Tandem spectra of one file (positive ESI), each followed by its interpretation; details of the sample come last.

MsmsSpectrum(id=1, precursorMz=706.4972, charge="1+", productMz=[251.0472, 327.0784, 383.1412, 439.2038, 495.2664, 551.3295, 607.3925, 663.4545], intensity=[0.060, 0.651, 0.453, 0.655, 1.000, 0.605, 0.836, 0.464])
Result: Tentative formulas, best first: C44H69NO4P+, score 0.09. RT 14.6 min.

MsmsSpectrum(id=2, precursorMz=586.4390, charge="1+", productMz=[71.9844, 180.9640, 250.0633, 306.1243, 347.1098, 362.1890, 418.2513, 474.3146, 530.3779, 550.7543, 586.4402], intensity=[0.048, 0.057, 0.353, 0.444, 0.055, 0.334, 0.505, 1.000, 0.705, 0.058, 0.233], label=["", "", "C12H13NO3P+", "", "", "C20H29NO3P+", "C24H37NO3P+", "C28H45NO3P+", "C32H53NO3P+", "", "precursor"])
Result: Ion C36H61NO3P+, likely [M+H]+ of C36H60NO3P; structure open. Class: Benzene and substituted derivatives. Estimated probability 0.80. RT 15.2 min.
Ranked candidates for C36H60NO3P [M+H]+: 0.11 CCCCN(CCCC)P(=O)(Oc1ccc(C(C)(C)C)cc1C(C)(C)C)Oc1ccc(C(C)(C)C)cc1C(C)(C)C (in silico); 0.03 CC(C)(C)c1cc(C(C)(C)C)c(OP(N)(=O)Oc2c(C(C)(C)C)cc(C(C)(C)C)cc2C(C)(C)C)c(C(C)(C)C)c1 (in silico); 0.86 not listed

MsmsSpectrum(id=3, precursorMz=459.3031, charge="1+", productMz=[77.0800, 113.1087, 166.2086, 192.2021, 235.0523, 291.1150, 346.3843, 347.1781, 367.0863, 403.2433], intensity=[0.053, 0.055, 0.058, 0.054, 0.564, 0.356, 0.068, 1.000, 0.078, 0.137], label=["", "", "", "", "C12H12O3P+", "C16H20O3P+", "", "C20H28O3P+", "", ""])
Result: Ion C28H44O3P+, likely [M+H]+ of C28H43O3P; structure open. Class: Benzene and substituted derivatives. Estimated probability 0.88. RT 14.9 min.
Ranked candidates for C28H43O3P [M+H]+: 0.49 bis(2,4-ditert-butylphenyl) hydrogen phosphite, CC(C)(C)c1ccc(OP(O)Oc2ccc(C(C)(C)C)cc2C(C)(C)C)c(C(C)(C)C)c1; 0.03 bis(3,5-ditert-butylphenyl) hydrogen phosphite, CC(C)(C)c1cc(OP(O)Oc2cc(C(C)(C)C)cc(C(C)(C)C)c2)cc(C(C)(C)C)c1; 0.03 bis(3,4-ditert-butylphenyl) hydrogen phosphite, CC(C)(C)c1ccc(OP(O)Oc2ccc(C(C)(C)C)c(C(C)(C)C)c2)cc1C(C)(C)C; 0.45 not listed

MsmsSpectrum(id=4, precursorMz=452.3952, charge="1+", productMz=[71.0859, 73.0654, 83.0859, 85.1014, 89.0599, 97.1014, 107.0703, 133.0861, 151.0970, 177.1123, 195.1243, 239.1494, 285.2787, 435.3687, 447.3501, 448.3521], intensity=[0.299, 0.041, 0.021, 0.231, 1.000, 0.052, 0.047, 0.502, 0.051, 0.080, 0.023, 0.248, 0.042, 0.217, 0.085, 0.041], label=["C5H11+", "C4H9O+", "", "C6H13+", "", "C7H13+", "C4H11O3+", "", "C6H15O4+", "", "", "C10H23O6+", "", "C24H51O6+", "", ""])
Result: Likely CCCCCCCCCCCCCCOCCOCCOCCOCCOCCO or a close isomer (C24H50O6, [M+NH4]+). Class: Organooxygen compounds. Estimated probability 0.72. RT 14.3 min.
Ranked candidates for C24H50O6 [M+NH4]+: 0.72 CCCCCCCCCCCCCCOCCOCCOCCOCCOCCO; 0.28 not listed

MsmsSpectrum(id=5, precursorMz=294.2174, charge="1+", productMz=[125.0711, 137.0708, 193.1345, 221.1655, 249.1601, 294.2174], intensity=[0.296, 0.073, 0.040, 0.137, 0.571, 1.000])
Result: Tentative formulas, best first: C16H28N3O2+, score 0.79. Under C16H28N3O2+: fragments: 249.1601 C14H21N2O2+, 221.1655 C13H21N2O+, 193.1345 C11H17N2O+, 137.0708 C7H9N2O+, 125.0711 C6H9N2O+. Neutral losses: C2H7N to 249.1601. RT 14.6 min.

MsmsSpectrum(id=6, precursorMz=309.1307, charge="1+", productMz=[125.0207, 281.8301, 309.1311], intensity=[0.056, 0.052, 1.000], label=["C4H6NaO3+", "", "precursor"])
Result: Best ion formula, uncertain: C14H22NaO6+. This scan alone may not settle the call. Estimated probability 0.70. RT 14.7 min.
Ranked candidates for C14H22O6 [M+Na]+: 0.07 C=CCOC1OC(C)C2OC(C)(C)OC2C1OC(C)=O; 0.04 C=CCOC1OC(C)C(OC(C)=O)C2OC(C)(C)OC12; 0.03 triethyl 1-methylbut-3-ene-1,1,3-tricarboxylate, C=C(CC(C)(C(=O)OCC)C(=O)OCC)C(=O)OCC; 0.03 Pestalotiopyrolide A, CC1CCCC=CC(O)C(O)C(O)C(O)C=CC(=O)O1; 0.83 not listed

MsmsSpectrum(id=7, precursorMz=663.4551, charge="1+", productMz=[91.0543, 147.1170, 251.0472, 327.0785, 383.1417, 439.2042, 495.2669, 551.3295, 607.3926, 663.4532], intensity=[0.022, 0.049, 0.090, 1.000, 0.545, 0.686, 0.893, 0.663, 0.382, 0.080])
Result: Tentative formulas, best first: C42H64O4P+, score 0.61. If right, neutral C42H63O4P, [M+H]+. Under C42H64O4P+: main product ions: 607.3926 C38H56O4P+, 551.3295 C34H48O4P+, 495.2669 C30H40O4P+, 439.2042 C26H32O4P+, 383.1417 C22H24O4P+, 327.0785 C18H16O4P+, 251.0472 C12H12O4P+, 147.1170 C11H15+. Neutral losses: C4H8 to 607.3926. RT 14.4 min.

MsmsSpectrum(id=8, precursorMz=680.4816, charge="1+", productMz=[97.0655, 147.1160, 188.9488, 214.0341, 216.9401, 327.0782, 383.1417, 439.2033, 495.2667, 551.3279, 607.3910, 663.4531, 680.4757], intensity=[0.049, 0.048, 0.051, 0.049, 0.043, 0.559, 0.564, 0.694, 1.000, 0.697, 0.889, 0.565, 0.088], label=["C6H9O+", "", "", "", "", "C18H16O4P+", "C22H24O4P+", "C26H32O4P+", "C30H40O4P+", "C34H48O4P+", "C38H56O4P+", "C42H64O4P+", "precursor"])
Result: Likely Tris(2,4-di-tert-butylphenyl)phosphate, CC(C)(C)c1ccc(OP(=O)(Oc2ccc(C(C)(C)C)cc2C(C)(C)C)Oc2ccc(C(C)(C)C)cc2C(C)(C)C)c(C(C)(C)C)c1 (C42H63O4P, [M+NH4]+). Class: Organic phosphoric acids and derivatives. Estimated probability 0.83. RT 14.5 min.
Ranked candidates for C42H63O4P [M+NH4]+: 0.83 Tris(2,4-di-tert-butylphenyl)phosphate, CC(C)(C)c1ccc(OP(=O)(Oc2ccc(C(C)(C)C)cc2C(C)(C)C)Oc2ccc(C(C)(C)C)cc2C(C)(C)C)c(C(C)(C)C)c1; 0.17 not listed

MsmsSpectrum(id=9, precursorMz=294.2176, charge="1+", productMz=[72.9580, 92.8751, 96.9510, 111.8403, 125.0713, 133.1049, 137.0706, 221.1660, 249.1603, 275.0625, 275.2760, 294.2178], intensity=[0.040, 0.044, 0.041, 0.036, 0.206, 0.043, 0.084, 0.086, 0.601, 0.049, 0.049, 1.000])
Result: Tentative formulas, best first: C16H28N3O2+, score 0.61. Under C16H28N3O2+: peaks explained: 249.1603 C14H21N2O2+, 221.1660 C13H21N2O+, 137.0706 C7H9N2O+, 125.0713 C6H9N2O+. Neutral losses: C2H7N to 249.1603. RT 15.2 min.

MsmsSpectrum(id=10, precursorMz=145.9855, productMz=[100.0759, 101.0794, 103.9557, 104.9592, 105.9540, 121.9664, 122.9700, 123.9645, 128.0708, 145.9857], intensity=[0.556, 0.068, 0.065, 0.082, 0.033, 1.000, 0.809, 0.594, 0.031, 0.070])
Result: Likely inorganic or metal-containing ion. Estimated probability 0.80. RT 15.2 min.

MsmsSpectrum(id=11, precursorMz=537.5361, productMz=[281.2953, 282.2794, 299.3060, 353.8416, 537.5306], intensity=[0.271, 1.000, 0.173, 0.020, 0.022], label=["C18H37N2+", "C18H36NO+", "C18H39N2O+", "", "precursor"])
Result: Likely N-[2-(hexadecanoylamino)ethyl]hexadecanamide, CCCCCCCCCCCCCCCC(=O)NCCNC(=O)CCCCCCCCCCCCCCC or a close isomer (C34H68N2O2, [M+H]+). Class: Fatty Acyls. Estimated probability 0.73. RT 15.1 min.
Ranked candidates for C34H68N2O2 [M+H]+: 0.73 N-[2-(hexadecanoylamino)ethyl]hexadecanamide, CCCCCCCCCCCCCCCC(=O)NCCNC(=O)CCCCCCCCCCCCCCC; 0.04 2-hexyl-N-[2-(2-hexyldecanoylamino)ethyl]decanamide, CCCCCCCCC(CCCCCC)C(=O)NCCNC(=O)C(CCCCCC)CCCCCCCC; 0.23 not listed

MsmsSpectrum(id=12, precursorMz=611.4656, charge="1+", productMz=[80.0219, 81.0702, 83.0856, 93.0701, 95.0859, 105.0702, 107.0855, 109.1014, 109.1275, 119.0860, 121.1015, 127.9721, 131.0866, 147.1174, 393.9115, 555.7698, 611.4651], intensity=[0.027, 0.109, 0.049, 0.044, 0.071, 0.055, 0.131, 0.123, 0.029, 0.048, 0.055, 0.030, 0.028, 0.045, 0.036, 0.044, 1.000], label=["", "C6H9+", "C6H11+", "C7H9+", "C7H11+", "C8H9+", "C8H11+", "C8H13+", "", "C9H11+", "C9H13+", "", "C10H11+", "C11H15+", "", "", "precursor"])
Result: Best ion formula, uncertain: C39H63O5+. This scan alone may not settle the call. Estimated probability 0.88. RT 14.4 min.

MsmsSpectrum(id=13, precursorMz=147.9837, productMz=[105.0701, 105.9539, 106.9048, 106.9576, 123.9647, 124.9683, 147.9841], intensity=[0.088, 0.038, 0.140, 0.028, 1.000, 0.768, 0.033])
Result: Likely inorganic or metal-containing ion. Estimated probability 0.80. RT 15.3 min.

MsmsSpectrum(id=14, precursorMz=796.5563, charge="1+", productMz=[115.9749, 172.9452, 211.1312, 276.0869, 292.2238, 381.2618, 462.3556, 502.7085, 527.3193, 564.5049, 594.9038, 702.9907, 796.5562], intensity=[0.016, 0.017, 0.098, 0.023, 0.121, 0.079, 0.480, 0.020, 0.071, 0.019, 0.019, 0.023, 1.000], label=["", "", "C10H20NaO3+", "C14H14NO5+", "C16H31NNaO2+", "C20H38NaO5+", "C26H49NNaO4+", "", "C26H48NaO9+", "", "", "", "precursor"])
Result: Tentatively Rhizoleucinoside, CCCCCCCC(CC(=O)NC(CO)CC(C)C)OC(=O)CC(CCCCCCC)OC(=O)CC(CCCCCCC)OC1OC(C)C(O)C(O)C1O or a related isomer (C42H79NO11, [M+Na]+). Class: Fatty Acyls. Estimated probability 0.67. RT 14.9 min.
Ranked candidates for C42H79NO11 [M+Na]+: 0.67 Rhizoleucinoside, CCCCCCCC(CC(=O)NC(CO)CC(C)C)OC(=O)CC(CCCCCCC)OC(=O)CC(CCCCCCC)OC1OC(C)C(O)C(O)C1O; 0.33 not listed

MsmsSpectrum(id=15, precursorMz=408.3693, charge="1+", productMz=[71.0858, 83.0866, 85.1013, 89.0599, 95.0855, 97.0651, 107.0703, 133.0862, 143.9684, 151.0972, 177.1121, 195.1227, 202.0672, 270.1658, 391.3434, 394.7116], intensity=[0.227, 0.020, 0.238, 1.000, 0.038, 0.026, 0.053, 0.433, 0.023, 0.091, 0.045, 0.302, 0.025, 0.028, 0.314, 0.033], label=["C5H11+", "", "C6H13+", "", "", "", "C4H11O3+", "", "", "C6H15O4+", "", "C8H19O5+", "", "", "C22H47O5+", ""])
Result: Tentatively 2-[2-[2-(2-tetradecoxyethoxy)ethoxy]ethoxy]ethanol, CCCCCCCCCCCCCCOCCOCCOCCOCCO or a related isomer (C22H46O5, [M+NH4]+). Class: Organooxygen compounds. Estimated probability 0.68. RT 14.3 min.
Ranked candidates for C22H46O5 [M+NH4]+: 0.68 2-[2-[2-(2-tetradecoxyethoxy)ethoxy]ethoxy]ethanol, CCCCCCCCCCCCCCOCCOCCOCCOCCO; 0.32 not listed

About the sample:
Study organism: Solanum lycopersicum
MS platform: Q Exactive
Method: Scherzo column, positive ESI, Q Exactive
Extract: methanol-water (1:1)
Study: Tomato Endophyte Positive Mode
